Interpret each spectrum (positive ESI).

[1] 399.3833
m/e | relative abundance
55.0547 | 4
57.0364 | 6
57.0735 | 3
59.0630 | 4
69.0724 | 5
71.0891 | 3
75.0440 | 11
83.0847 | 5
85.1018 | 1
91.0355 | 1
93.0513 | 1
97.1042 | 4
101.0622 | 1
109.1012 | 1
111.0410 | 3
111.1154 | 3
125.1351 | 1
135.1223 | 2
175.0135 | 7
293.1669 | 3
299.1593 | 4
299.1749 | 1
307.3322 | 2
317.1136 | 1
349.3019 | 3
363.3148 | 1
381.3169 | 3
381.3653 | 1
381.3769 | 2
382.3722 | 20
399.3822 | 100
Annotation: Ion formula probably C25H51O3+. Observed at 303 s.

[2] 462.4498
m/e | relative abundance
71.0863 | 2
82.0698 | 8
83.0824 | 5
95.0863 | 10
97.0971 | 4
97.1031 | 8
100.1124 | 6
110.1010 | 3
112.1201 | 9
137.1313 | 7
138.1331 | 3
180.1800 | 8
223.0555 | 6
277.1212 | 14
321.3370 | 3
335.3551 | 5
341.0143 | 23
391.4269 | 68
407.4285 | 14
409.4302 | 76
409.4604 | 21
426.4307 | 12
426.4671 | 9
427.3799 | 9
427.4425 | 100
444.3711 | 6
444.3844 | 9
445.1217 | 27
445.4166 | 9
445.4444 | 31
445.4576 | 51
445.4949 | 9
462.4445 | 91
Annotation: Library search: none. No confident formula. Fragments with one fitting formula: 100.1124 C6H14N+, 95.0863 C7H11+. Observed at 303 s.

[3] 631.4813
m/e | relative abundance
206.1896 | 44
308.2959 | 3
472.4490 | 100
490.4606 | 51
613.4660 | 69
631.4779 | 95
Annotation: Probably PE-Cer 32:2;O2, C34H67N2O6P, as [M+H]+. Estimated probability 0.73. Observed at 304 s.
Annotated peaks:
- m/z 206.1896 C14H24N+
- m/z 472.4490 C32H58NO+
- m/z 490.4606 C32H60NO2+
- m/z 613.4660 C34H66N2O5P+ loss of H2O
- m/z 631.4779 C34H68N2O6P+ (precursor)

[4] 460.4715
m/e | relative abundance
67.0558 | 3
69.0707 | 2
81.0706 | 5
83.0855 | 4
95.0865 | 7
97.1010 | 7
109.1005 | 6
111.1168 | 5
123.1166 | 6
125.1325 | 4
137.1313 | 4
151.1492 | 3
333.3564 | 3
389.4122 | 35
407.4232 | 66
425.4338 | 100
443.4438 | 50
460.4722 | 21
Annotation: Likely formula C28H58O3 ([M+NH4]+, ion C28H62NO3+). Estimated probability 0.86. Observed at 305 s.
Annotated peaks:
- m/z 81.0706 C6H9+
- m/z 95.0865 C7H11+
- m/z 97.1010 C7H13+
- m/z 109.1005 C8H13+
- m/z 111.1168 C8H15+
- m/z 123.1166 C9H15+
- m/z 137.1313 C10H17+
- m/z 389.4122 C28H53+ loss of H9NO3
- m/z 407.4232 C28H55O+ loss of 2 H2O + NH3
- m/z 425.4338 C28H57O2+ loss of H2O + NH3
- m/z 443.4438 C28H59O3+ loss of NH3
- m/z 460.4722 C28H62NO3+ (precursor)
Candidates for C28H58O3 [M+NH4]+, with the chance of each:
- OCCCCCCCCCCCCCCCCCCCCCCCCCCC(O)CO (in silico): 9%
- octacosane-1,3,27-triol, CC(O)CCCCCCCCCCCCCCCCCCCCCCCC(O)CCO: 9%
- something else: 82%

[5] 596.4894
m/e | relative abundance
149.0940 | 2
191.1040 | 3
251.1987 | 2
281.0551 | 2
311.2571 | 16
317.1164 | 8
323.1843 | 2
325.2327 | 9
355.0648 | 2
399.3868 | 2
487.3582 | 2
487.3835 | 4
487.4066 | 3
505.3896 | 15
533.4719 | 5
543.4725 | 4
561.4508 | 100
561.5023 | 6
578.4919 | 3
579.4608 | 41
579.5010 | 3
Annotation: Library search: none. No confident formula. Mass differences fit NH3 to 579.4608, H2O + NH3 to 561.4508. Observed at 306 s.

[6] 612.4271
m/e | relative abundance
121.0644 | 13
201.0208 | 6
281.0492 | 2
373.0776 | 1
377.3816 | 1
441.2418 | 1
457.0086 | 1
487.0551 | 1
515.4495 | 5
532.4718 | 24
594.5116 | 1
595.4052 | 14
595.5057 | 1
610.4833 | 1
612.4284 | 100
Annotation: Reads as siloxane background ion. This scan alone may not settle the call. Estimated probability 0.93. Observed at 310 s.

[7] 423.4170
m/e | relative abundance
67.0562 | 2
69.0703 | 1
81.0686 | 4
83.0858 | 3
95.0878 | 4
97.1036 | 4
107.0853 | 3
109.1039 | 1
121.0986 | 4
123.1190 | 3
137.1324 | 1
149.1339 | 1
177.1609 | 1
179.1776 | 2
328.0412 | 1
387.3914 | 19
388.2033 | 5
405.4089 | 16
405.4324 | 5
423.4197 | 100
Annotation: Ion formula probably C28H55O2+. This scan alone may not settle the call. Observed at 313 s.

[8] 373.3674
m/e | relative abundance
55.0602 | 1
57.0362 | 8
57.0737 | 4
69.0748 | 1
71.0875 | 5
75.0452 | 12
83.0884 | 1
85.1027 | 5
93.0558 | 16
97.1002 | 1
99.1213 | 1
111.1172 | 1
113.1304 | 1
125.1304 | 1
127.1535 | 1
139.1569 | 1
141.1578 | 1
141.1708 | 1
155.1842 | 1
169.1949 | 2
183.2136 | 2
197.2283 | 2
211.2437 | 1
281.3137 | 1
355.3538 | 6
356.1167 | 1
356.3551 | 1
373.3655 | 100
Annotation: Ion formula probably C23H49O3+. This scan alone may not settle the call. Observed at 318 s.

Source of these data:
Organism or sample type: Aedes albopictus
Study design: Aedes albopictus were reared under short-day (diapause-inducing) or long-day (diapause-averting) photoperiod. Eggs were snap-frozen 11 days after oviposition. The study compares metabolomic and lipidomic profiles of diapausing and non-diapausing eggs.
Sample: time: 11 days post-oviposition; treatment: short day photoperiod (8h light:16h dark), diapause; method: QTOF positive mode; material: eggs
Project: Metabolomics Workbench ST000722 - GNPS - Metabolomics of Diapause in Aedes albopictus
